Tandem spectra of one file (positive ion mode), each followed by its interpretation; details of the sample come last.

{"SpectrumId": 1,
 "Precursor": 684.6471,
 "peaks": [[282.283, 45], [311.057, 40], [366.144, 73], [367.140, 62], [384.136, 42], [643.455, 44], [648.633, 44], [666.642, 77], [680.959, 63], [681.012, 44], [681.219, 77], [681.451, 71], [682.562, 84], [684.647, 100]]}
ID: The ion is C42H86NO5+. This scan alone may not settle the call. Some main peaks are unassigned, so the spectrum may be mixed. RT 10.8 min.

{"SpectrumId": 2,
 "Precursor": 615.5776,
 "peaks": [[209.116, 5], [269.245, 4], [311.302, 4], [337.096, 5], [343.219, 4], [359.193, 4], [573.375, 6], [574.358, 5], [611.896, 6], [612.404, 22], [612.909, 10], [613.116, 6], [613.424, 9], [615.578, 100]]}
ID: Best ion formula, uncertain: C38H76N2NaO2+. Another ion of the same compound would help confirm this. RT 10.8 min.

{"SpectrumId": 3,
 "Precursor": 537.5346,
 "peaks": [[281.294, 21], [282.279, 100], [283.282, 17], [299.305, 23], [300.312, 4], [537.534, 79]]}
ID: Tentatively N-[2-(hexadecanoylamino)ethyl]hexadecanamide, CCCCCCCCCCCCCCCC(=O)NCCNC(=O)CCCCCCCCCCCCCCC or a related isomer (C34H68N2O2, [M+H]+). (p = 0.68). RT 10.5 min.
Ranked candidates for C34H68N2O2 [M+H]+: N-[2-(hexadecanoylamino)ethyl]hexadecanamide, CCCCCCCCCCCCCCCC(=O)NCCNC(=O)CCCCCCCCCCCCCCC, p=0.68; other, p=0.32

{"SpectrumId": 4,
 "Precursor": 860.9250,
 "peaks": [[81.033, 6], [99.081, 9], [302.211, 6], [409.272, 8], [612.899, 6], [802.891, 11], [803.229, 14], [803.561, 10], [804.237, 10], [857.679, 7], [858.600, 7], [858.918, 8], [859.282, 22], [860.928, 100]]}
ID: Small ions: 99.081 C6H11O+. No confident formula. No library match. RT 10.5 min.

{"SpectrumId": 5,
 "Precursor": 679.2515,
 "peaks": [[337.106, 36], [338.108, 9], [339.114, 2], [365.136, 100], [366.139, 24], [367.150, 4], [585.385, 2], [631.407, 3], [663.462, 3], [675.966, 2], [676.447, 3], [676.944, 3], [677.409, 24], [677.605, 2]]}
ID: Tentative formulas, best first: C38H40NaO10+ (53% of fragment height). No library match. RT 10.9 min.

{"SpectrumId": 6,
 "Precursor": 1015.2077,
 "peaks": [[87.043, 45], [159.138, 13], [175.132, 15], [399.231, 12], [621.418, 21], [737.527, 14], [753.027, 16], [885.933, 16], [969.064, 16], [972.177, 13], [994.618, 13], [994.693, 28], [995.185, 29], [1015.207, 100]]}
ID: Small ions: 87.043 C4H7O2+. No confident formula. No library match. RT 10.2 min.

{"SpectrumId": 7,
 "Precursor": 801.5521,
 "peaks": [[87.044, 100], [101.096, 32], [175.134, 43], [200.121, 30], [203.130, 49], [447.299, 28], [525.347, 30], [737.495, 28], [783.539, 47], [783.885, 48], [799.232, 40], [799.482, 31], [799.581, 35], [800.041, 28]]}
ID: Neutral losses: H2O to 783.539. Small ions: 101.096 C6H13O+, 87.044 C4H7O2+. No confident formula. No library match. RT 10.1 min.

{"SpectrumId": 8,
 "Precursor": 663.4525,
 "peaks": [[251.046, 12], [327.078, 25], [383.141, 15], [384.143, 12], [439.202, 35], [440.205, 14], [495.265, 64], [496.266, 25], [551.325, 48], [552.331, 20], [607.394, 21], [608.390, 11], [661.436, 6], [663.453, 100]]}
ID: Fragment formulas: 495.265 C30H40O4P+, 439.202 C26H32O4P+, 383.141 C22H24O4P+, 327.078 C18H16O4P+. [M+H]+ of C42H63O4P, probably Tris(2,4-di-tert-butylphenyl)phosphate, CC(C)(C)c1ccc(OP(=O)(Oc2ccc(C(C)(C)C)cc2C(C)(C)C)Oc2ccc(C(C)(C)C)cc2C(C)(C)C)c(C(C)(C)C)c1. (p = 0.81). RT 10.3 min.
Ranked candidates for C42H63O4P [M+H]+: Tris(2,4-di-tert-butylphenyl)phosphate, CC(C)(C)c1ccc(OP(=O)(Oc2ccc(C(C)(C)C)cc2C(C)(C)C)Oc2ccc(C(C)(C)C)cc2C(C)(C)C)c(C(C)(C)C)c1, p=0.81; other, p=0.19

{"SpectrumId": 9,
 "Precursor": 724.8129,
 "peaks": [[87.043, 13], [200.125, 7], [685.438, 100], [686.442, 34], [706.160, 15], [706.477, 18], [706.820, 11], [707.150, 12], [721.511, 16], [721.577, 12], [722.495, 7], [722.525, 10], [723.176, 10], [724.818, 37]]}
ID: No confident formula. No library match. RT 10.6 min.

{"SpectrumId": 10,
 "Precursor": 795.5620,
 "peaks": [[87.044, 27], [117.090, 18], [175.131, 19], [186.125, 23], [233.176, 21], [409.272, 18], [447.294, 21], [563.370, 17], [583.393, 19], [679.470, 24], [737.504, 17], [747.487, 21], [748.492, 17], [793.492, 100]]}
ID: Small ions: 117.090 C6H13O2+, 87.044 C4H7O2+. No confident formula. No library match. RT 10.4 min.

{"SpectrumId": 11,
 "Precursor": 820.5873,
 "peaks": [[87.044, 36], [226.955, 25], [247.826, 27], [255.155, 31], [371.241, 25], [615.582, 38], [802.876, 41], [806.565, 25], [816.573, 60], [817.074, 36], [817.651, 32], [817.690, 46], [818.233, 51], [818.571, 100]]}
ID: Small ions: 87.044 C4H7O2+. No confident formula. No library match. RT 10.8 min.

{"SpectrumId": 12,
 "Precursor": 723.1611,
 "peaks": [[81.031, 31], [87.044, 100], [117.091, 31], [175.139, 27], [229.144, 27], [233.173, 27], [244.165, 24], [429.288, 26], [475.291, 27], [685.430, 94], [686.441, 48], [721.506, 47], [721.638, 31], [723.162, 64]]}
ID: Small ions: 117.091 C6H13O2+, 87.044 C4H7O2+. No confident formula. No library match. RT 10.8 min.

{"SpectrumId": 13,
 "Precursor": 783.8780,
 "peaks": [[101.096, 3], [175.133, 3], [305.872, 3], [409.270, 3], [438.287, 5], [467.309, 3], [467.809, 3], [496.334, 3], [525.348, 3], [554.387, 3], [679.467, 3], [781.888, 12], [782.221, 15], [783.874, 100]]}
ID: Small ions: 101.096 C6H13O+. No confident formula. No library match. RT 10.0 min.

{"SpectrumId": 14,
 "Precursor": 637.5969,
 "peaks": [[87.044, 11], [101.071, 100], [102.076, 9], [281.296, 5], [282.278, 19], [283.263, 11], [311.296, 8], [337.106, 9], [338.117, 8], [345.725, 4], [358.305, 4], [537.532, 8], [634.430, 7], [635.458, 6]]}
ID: Likely inorganic or metal-containing ion. This scan alone may not settle the call. (p = 0.72). RT 10.5 min.

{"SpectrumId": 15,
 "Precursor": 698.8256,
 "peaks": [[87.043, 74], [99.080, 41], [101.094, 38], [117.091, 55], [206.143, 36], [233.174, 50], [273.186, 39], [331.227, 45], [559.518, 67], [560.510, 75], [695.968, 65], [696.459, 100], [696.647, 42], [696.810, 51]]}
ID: Small ions: 117.091 C6H13O2+, 99.080 C6H11O+, 87.043 C4H7O2+. No confident formula. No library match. RT 10.5 min.

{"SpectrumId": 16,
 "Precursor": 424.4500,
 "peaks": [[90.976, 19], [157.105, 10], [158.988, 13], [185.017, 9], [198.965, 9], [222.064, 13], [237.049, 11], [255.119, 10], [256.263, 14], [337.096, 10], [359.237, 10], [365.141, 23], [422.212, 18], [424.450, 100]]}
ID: Best ion formula, uncertain: C28H58NO+. This scan alone may not settle the call. RT 9.9 min.

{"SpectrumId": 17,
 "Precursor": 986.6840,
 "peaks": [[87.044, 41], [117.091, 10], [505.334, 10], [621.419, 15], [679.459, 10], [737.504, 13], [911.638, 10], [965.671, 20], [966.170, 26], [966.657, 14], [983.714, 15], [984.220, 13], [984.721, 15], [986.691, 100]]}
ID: Small ions: 117.091 C6H13O2+, 87.044 C4H7O2+. No confident formula. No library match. RT 10.0 min.

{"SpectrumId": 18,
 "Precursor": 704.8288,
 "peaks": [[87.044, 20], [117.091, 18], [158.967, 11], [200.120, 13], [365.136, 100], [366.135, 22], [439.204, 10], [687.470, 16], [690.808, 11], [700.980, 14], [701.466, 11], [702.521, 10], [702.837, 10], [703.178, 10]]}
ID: Small ions: 117.091 C6H13O2+. No confident formula. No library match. RT 10.4 min.

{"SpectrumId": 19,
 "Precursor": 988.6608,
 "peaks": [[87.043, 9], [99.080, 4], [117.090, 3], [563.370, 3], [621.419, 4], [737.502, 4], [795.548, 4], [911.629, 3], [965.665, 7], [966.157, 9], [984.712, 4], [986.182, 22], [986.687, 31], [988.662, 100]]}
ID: Small ions: 99.080 C6H11O+, 87.043 C4H7O2+. No confident formula. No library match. RT 10.0 min.

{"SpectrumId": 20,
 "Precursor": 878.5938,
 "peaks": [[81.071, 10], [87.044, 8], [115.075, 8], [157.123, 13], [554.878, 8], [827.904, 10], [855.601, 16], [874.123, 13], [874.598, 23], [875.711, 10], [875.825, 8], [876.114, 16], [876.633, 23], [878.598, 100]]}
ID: Small ions: 115.075 C6H11O2+, 87.044 C4H7O2+. No confident formula. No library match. RT 9.9 min.

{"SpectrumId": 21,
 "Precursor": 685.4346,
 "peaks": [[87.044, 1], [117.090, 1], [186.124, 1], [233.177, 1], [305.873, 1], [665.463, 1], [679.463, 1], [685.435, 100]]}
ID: Best ion formula, uncertain: C42H63NaO4P+. Another ion of the same compound would help confirm this. RT 10.3 min.

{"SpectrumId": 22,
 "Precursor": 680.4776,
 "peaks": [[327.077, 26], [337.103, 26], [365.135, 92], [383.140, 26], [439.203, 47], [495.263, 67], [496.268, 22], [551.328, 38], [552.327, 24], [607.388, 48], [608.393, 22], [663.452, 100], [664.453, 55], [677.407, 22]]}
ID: [M+NH4]+ of C42H63O4P, probably Tris(2,4-di-tert-butylphenyl)phosphate, CC(C)(C)c1ccc(OP(=O)(Oc2ccc(C(C)(C)C)cc2C(C)(C)C)Oc2ccc(C(C)(C)C)cc2C(C)(C)C)c(C(C)(C)C)c1. RT 10.3 min.

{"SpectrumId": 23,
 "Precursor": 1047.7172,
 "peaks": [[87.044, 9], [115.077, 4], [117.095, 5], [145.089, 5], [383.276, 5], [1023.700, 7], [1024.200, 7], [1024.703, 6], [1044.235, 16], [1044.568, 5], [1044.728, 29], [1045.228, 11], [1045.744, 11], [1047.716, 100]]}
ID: Small ions: 87.044 C4H7O2+. No confident formula. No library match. RT 10.4 min.

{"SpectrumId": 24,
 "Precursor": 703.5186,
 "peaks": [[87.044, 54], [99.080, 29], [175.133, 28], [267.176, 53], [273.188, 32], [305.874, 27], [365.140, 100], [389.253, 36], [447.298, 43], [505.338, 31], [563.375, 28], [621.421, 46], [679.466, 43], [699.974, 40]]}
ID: Small ions: 87.044 C4H7O2+. No confident formula. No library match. RT 10.6 min.

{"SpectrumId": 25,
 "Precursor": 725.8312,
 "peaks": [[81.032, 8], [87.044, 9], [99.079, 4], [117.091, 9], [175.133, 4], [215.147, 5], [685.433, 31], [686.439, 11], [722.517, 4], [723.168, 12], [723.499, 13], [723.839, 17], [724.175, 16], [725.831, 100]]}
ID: Small ions: 117.091 C6H13O2+, 87.044 C4H7O2+. No confident formula. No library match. RT 10.8 min.

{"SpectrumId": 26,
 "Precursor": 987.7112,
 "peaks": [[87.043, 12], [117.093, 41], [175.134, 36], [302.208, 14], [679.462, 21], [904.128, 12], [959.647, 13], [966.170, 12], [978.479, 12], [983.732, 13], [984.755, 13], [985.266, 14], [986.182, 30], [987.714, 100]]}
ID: Small ions: 87.043 C4H7O2+. No confident formula. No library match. RT 9.9 min.

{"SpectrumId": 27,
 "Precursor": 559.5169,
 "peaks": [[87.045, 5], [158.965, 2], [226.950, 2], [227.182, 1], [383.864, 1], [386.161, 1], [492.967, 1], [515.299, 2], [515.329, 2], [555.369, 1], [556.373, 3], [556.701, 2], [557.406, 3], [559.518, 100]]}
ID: Best ion formula, uncertain: C34H68N2NaO2+. Another ion of the same compound would help confirm this. RT 10.4 min.

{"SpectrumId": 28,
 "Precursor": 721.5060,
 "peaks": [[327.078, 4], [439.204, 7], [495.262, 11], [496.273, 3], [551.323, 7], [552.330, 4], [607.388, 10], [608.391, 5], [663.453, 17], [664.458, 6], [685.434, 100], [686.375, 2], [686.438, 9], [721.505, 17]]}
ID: Best ion formula, uncertain: C44H70N2O4P+. Another ion of the same compound would help confirm this. Some main peaks are unassigned, so the spectrum may be mixed. RT 10.3 min.

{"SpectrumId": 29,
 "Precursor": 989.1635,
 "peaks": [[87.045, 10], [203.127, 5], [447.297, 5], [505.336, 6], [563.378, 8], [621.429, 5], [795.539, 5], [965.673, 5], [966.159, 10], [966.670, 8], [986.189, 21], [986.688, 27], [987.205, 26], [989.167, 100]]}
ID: No confident formula. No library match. RT 10.1 min.

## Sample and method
Source: Homo sapiens
Mass spectrometer: maXis
Preparation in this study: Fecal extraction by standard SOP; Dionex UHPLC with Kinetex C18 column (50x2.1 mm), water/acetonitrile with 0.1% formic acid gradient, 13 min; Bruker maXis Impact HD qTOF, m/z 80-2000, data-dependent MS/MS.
This injection: material: feces
Title: Danone fermentation study
MassIVE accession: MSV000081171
